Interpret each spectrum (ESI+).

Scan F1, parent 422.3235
Vs > 50 % at m/z 363.2501 [C20H36NaO4+ loss of C3H9N], 155.0100.
S 15–50 % at m/z 184.0727, 98.9841, 81.0699 [C6H9+], 71.0858 [C5H11+], 57.0704 [C4H9+].
M 4–15 % at m/z 401.9279, 298.0683, 123.1162 [C9H15+], 109.1012 [C8H13+], 97.1008 [C7H13+], 95.0853 [C7H11+], 85.1014 [C6H13+].
Assignment: The ion is C23H45NNaO4+. Likely class: Fatty Acyls. Retention time: 407 s.

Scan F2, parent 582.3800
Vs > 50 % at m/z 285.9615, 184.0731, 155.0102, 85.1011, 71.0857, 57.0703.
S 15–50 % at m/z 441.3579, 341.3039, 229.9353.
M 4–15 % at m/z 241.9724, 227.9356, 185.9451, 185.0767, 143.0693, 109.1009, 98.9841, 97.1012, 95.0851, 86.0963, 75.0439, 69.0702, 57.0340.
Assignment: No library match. No confident formula. Small ions: 109.1009 C8H13+, 97.1012 C7H13+, 95.0851 C7H11+, 86.0963 C5H12N+, 85.1011 C6H13+, 75.0439 C3H7O2+, 71.0857 C5H11+, 69.0702 C5H9+, 57.0703 C4H9+, 57.0340 C3H5O+. Retention time: 405 s.

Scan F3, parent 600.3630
Vs > 50 % at m/z 541.2899 [C26H47NaO8P+ loss of C3H9N], 146.9815 [C2H5NaO4P+], 86.0964 [C5H12N+].
S 15–50 % at m/z 417.2967 [C24H42NaO4+], 211.0963 [C11H15O4+].
M 4–15 % at m/z 600.3668 [C29H56NNaO8P+ (precursor)], 542.2960, 184.0737, 137.0592 [C8H9O2+], 109.0644 [C7H9O+], 95.0854 [C7H11+], 81.0698 [C6H9+], 79.0541 [C6H7+], 71.0494 [C4H7O+], 69.0702 [C5H9+], 69.0335 [C4H5O+], 67.0545 [C5H7+].
Assignment: C29H56NNaO8P+; most likely C29H56NO8P as [M+Na]+. No structure assigned. Likely class: Glycerophospholipids. Retention time: 406 s.

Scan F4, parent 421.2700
Vs > 50 % at m/z 155.0101 [C5H8KO3+].
S 15–50 % at m/z 98.9840 [C2H4KO2+], 95.0855 [C7H11+], 71.0857 [C5H11+], 57.0703 [C4H9+].
M 4–15 % at m/z 363.2505, 123.1166 [C9H15+], 109.1011 [C8H13+], 97.1011 [C7H13+], 85.1011 [C6H13+], 83.0856 [C6H11+], 81.0699 [C6H9+], 69.0701 [C5H9+], 67.0545 [C5H7+].
Assignment: Tentative composition C23H42KO4+. This ion alone may not settle the call. Retention time: 405 s.

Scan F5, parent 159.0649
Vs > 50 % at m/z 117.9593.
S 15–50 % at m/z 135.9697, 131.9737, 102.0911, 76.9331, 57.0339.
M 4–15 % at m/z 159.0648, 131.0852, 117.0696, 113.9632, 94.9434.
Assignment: Tentative composition C7H11O4+. This scan alone may not settle the call. Much of the strong signal is not assigned to this ion. Retention time: 408 s.

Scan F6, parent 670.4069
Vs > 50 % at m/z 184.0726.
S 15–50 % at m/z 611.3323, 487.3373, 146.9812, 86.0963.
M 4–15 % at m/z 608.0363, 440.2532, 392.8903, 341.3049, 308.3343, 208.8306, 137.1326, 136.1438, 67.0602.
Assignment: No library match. No confident formula. Losses from the precursor: C3H9N to 611.3323. Small ions: 86.0963 C5H12N+. Retention time: 408 s.

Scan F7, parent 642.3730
Vs > 50 % at m/z 459.3073, 146.9816 [C2H5NaO4P+], 86.0964 [C5H12N+].
S 15–50 % at m/z 583.2991 [C28H49NaO9P+ loss of C3H9N].
M 4–15 % at m/z 460.3107, 99.0440 [C5H7O2+], 71.0495 [C4H7O+].
Assignment: Tentative composition C31H58NNaO9P+. Retention time: 406 s.

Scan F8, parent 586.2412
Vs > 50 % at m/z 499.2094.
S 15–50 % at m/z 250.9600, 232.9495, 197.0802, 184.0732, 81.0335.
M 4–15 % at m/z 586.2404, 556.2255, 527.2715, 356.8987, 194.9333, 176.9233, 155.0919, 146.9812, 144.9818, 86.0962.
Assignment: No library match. No confident formula. Small ions: 155.0919 C6H11N4O+, 86.0962 C5H12N+, 81.0335 C5H5O+. Retention time: 404 s.

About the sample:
Species: Mus musculus
MS platform: Q Exactive
Preparation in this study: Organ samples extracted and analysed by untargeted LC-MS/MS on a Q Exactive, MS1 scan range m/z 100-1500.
Material: lung
Sex: female
Title: ABX 3D Mouse Plates 22-28
Keywords: 3DMouse
